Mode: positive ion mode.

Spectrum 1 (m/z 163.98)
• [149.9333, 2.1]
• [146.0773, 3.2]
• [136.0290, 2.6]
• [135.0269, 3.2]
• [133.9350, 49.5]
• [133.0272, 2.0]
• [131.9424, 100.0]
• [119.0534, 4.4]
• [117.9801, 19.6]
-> Reads as inorganic or metal-containing ion. A better scan would help confirm this. tR 15 s.

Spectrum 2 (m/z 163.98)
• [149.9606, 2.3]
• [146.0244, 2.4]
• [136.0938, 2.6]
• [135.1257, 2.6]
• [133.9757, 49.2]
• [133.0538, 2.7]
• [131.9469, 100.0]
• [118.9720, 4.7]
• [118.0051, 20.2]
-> Reads as inorganic or metal-containing ion. A better scan would help confirm this. tR 10 s.

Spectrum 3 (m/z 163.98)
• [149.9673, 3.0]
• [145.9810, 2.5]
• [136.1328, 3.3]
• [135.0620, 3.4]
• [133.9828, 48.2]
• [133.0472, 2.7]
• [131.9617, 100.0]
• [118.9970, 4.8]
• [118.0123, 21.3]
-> Reads as inorganic or metal-containing ion. A better scan would help confirm this. tR 9 s.

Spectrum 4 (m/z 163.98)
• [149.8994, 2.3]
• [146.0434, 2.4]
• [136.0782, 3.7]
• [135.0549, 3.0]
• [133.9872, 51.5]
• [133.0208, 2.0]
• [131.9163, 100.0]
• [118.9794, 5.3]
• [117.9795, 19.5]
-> Reads as inorganic or metal-containing ion. A better scan would help confirm this. tR 14 s.

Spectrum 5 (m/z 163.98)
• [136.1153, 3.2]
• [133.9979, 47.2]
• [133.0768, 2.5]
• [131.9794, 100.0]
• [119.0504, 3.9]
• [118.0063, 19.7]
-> Reads as inorganic or metal-containing ion. A better scan would help confirm this. tR 7 s.

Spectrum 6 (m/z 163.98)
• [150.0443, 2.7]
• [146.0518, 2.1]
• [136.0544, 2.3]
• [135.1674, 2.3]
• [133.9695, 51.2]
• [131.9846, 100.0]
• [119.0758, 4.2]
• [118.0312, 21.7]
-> Reads as inorganic or metal-containing ion. A better scan would help confirm this. tR 11 s.

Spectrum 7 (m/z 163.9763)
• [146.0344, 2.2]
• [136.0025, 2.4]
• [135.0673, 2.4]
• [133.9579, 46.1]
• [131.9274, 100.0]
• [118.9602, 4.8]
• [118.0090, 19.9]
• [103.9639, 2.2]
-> Reads as inorganic or metal-containing ion. A better scan would help confirm this. tR 13 s.

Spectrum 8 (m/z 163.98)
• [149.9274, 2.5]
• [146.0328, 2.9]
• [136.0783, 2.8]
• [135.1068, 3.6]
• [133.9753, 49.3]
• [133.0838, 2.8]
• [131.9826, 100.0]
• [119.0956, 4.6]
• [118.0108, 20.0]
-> Reads as inorganic or metal-containing ion. A better scan would help confirm this. tR 12 s.

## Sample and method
Instrument: LTQ Orbitrap Velos (Thermo Scientific)
This injection: run type: pooled QC
Project: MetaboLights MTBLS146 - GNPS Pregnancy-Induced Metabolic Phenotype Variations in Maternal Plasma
Keywords: Homo sapiens
MassIVE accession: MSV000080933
